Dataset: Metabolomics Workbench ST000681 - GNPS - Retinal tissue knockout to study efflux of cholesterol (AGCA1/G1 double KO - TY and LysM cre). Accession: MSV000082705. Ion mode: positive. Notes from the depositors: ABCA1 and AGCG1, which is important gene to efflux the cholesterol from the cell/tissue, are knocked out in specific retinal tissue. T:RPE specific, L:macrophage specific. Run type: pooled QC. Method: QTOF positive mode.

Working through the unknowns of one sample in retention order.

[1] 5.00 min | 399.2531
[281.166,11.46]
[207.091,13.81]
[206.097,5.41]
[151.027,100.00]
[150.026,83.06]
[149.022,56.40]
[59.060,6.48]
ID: Tentative composition C18H40O7P+. This spectrum alone may not be enough to confirm it. Some main peaks are unassigned, so the spectrum may be mixed.

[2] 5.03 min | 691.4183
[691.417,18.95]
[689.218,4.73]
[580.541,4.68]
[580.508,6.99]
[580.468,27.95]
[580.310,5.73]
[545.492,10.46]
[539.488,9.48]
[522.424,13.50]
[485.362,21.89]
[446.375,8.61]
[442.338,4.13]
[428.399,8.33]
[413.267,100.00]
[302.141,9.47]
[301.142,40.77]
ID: Tentative composition C40H60NaO8+. A better scan would help confirm this. (p = 0.73)

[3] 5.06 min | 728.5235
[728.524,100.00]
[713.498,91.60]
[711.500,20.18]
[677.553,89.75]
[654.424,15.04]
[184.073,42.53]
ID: Likely the lipid PC 32:3 (C40H74NO8P, [M+H]+). (p = 0.73).
Peak formulas, by exact mass: 728.524 precursor | 711.500 C40H72O8P+ (loss of NH3) | 184.073 C5H15NO4P+

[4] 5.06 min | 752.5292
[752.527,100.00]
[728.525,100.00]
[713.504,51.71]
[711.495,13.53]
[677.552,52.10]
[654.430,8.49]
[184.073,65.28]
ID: Tentative composition C42H75NO8P+. A better scan would help confirm this.

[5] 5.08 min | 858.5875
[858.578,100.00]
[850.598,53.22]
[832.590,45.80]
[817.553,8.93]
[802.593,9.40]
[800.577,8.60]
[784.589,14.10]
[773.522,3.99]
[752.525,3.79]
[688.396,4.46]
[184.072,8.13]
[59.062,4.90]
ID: Losses from the precursor: C2H2O3 to 784.589. Low-mass fragments fit 59.062 C2H7N2+. No confident formula. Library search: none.

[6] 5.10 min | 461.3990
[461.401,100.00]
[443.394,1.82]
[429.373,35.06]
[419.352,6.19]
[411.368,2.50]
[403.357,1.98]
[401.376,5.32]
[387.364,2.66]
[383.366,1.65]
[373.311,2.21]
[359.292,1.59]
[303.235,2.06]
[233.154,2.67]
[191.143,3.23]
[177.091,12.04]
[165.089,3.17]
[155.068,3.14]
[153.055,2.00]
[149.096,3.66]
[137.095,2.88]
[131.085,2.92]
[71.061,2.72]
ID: Ion C30H53O3+, likely [M+H]+ of C30H52O3; structure open. (p = 0.79).
Peak formulas, by exact mass: 461.401 precursor | 429.373 C29H49O2+ (loss of CH4O) | 419.352 C27H47O3+ (loss of C3H6) | 403.357 C27H47O2+ (loss of C3H6O) | 401.376 C28H49O+ (loss of C2H4O2) | 387.364 C27H47O+ (loss of C3H6O2) | 383.366 C28H47+ (loss of C2H6O3) | 373.311 C25H41O2+ (loss of C5H12O) | 359.292 C24H39O2+ | 233.154 C15H21O2+ | 191.143 C13H19O+ | 177.091 C11H13O2+ | 165.089 C10H13O2+ | 153.055 C8H9O3+ | 149.096 C10H13O+ | 137.095 C9H13O+ | 131.085 C10H11+
Candidates for C30H52O3 [M+H]+, with the chance of each: COC1Cc2c(C)c(O)c(C)c(C)c2OC1(C)CCCC(C)CCCC(C)CCCC(C)C, p=0.08 | COC(C)(CCCC(C)CCCC(C)CCCC(C)C)CCC1=C(C)C(=O)C(C)=C(C)C1=O, p=0.07 | COCc1c(C)c(C)c(O)c2c1OC(C)(CCCC(C)CCCC(C)CCCC(C)C)CC2, p=0.06 | COC12OC(C)(CCCC(C)CCCC(C)CCCC(C)C)CCC1=C(C)C(=O)C(C)=C2C, p=0.06 | COCc1c(C)c2c(c(C)c1O)CCC(C)(CCCC(C)CCCC(C)CCCC(C)C)O2, p=0.04 | not listed, p=0.69

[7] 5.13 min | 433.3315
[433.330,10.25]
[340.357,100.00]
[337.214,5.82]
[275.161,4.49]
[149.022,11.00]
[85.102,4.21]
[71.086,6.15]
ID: The ion is C27H45O4+. A better scan would help confirm this. Some main peaks are unassigned, so the spectrum may be mixed.

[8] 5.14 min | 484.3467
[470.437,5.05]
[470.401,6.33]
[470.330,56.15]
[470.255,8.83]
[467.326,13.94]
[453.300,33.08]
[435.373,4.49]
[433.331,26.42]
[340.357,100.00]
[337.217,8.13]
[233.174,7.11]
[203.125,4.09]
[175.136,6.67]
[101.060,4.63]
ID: Tentative formulas, best first: C27H50NO4S+ (score 0.49, explains 68%). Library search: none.

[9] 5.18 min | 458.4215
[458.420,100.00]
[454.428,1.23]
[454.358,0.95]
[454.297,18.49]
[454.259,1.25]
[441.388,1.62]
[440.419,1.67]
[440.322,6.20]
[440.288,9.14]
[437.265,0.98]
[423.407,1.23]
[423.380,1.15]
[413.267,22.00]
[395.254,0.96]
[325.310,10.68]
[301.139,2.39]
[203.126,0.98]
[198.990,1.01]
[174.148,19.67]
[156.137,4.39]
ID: Tentative composition C27H56NO4+.

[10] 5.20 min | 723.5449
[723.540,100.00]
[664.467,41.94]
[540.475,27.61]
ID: Tentatively the lipid SM 34:2;O2 (C39H77N2O6P, [M+Na]+). (p = 0.55).
Peak formulas, by exact mass: 723.540 precursor | 664.467 C36H68NNaO6P+ (loss of C3H9N)

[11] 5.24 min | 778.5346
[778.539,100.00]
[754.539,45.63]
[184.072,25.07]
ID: Tentative composition C44H77NO8P+.

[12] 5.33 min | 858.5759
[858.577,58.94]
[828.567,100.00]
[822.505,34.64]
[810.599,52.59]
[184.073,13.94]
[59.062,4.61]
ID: Tentative composition C50H76N5O7+. Another ion of the same compound would help confirm this. (p = 0.69).
Peak formulas, by exact mass: 858.577 precursor | 828.567 C49H74N5O6+ (loss of CH2O)

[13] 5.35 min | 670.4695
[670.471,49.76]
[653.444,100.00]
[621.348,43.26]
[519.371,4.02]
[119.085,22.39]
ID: Ion C40H64NO7+, likely [M+NH4]+ of C40H60O7; structure open. A better scan would help confirm this. (p = 0.73).
Peak formulas, by exact mass: 670.471 precursor | 653.444 C40H61O7+ (loss of NH3) | 119.085 C9H11+
Candidates for C40H60O7 [M+NH4]+, with the chance of each: CCCCCCCCCCCCCCCCCC(=O)OCC(O)C1OC(c2ccc(C)cc2)OC2COC(c3ccc(C)cc3)OC21, p=0.27 | not listed, p=0.73

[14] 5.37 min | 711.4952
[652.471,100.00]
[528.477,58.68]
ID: Tentative composition C42H67N2O7+. Another ion of the same compound would help confirm this. (p = 0.53).
Peak formulas, by exact mass: 528.477 C35H62NO2+

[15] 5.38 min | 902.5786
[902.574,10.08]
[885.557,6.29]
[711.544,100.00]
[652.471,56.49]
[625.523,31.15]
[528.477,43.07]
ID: The ion is C47H85NO13P+. A better scan would help confirm this. (p = 0.92).
Peak formulas, by exact mass: 902.574 precursor | 652.471 C37H67NO6P+ | 528.477 C35H62NO2+

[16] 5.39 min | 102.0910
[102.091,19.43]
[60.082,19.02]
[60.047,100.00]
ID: Tentative composition C5H12NO+. Some main peaks are unassigned, so the spectrum may be mixed.

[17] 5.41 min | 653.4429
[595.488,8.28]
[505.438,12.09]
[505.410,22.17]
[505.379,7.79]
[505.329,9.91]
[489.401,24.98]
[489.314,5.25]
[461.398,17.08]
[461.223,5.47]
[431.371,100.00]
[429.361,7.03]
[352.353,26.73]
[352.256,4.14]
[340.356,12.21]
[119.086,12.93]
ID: Tentative composition C40H61O7+. Another ion of the same compound would help confirm this. (p = 0.77).
Peak formulas, by exact mass: 505.438 C36H57O+ | 505.379 C38H49+ | 505.329 C33H45O4+ | 461.398 C30H53O3+ | 431.371 C25H51O5+ | 119.086 C9H11+

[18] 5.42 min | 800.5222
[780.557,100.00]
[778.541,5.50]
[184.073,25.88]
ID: Tentative composition C44H76NNaO8P+. Another ion of the same compound would help confirm this. Some main peaks are unassigned, so the spectrum may be mixed.

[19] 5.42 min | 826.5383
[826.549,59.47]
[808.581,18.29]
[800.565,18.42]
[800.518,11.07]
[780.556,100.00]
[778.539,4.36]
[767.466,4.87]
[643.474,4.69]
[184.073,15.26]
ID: Tentative composition C46H78NNaO8P+. Another ion of the same compound would help confirm this.

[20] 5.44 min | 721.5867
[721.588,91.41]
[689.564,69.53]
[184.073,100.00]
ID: Tentative composition C39H82N2O7P+. (p = 0.85).
Peak formulas, by exact mass: 721.588 precursor | 689.564 C38H78N2O6P+ (loss of CH4O) | 184.073 C5H15NO4P+

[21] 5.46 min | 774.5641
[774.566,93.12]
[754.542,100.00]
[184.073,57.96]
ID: Tentative composition C42H81NO9P+.

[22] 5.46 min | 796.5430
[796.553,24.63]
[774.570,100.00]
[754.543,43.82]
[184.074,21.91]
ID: Tentative composition C42H80NNaO9P+. Another ion of the same compound would help confirm this. Some main peaks are unassigned, so the spectrum may be mixed.
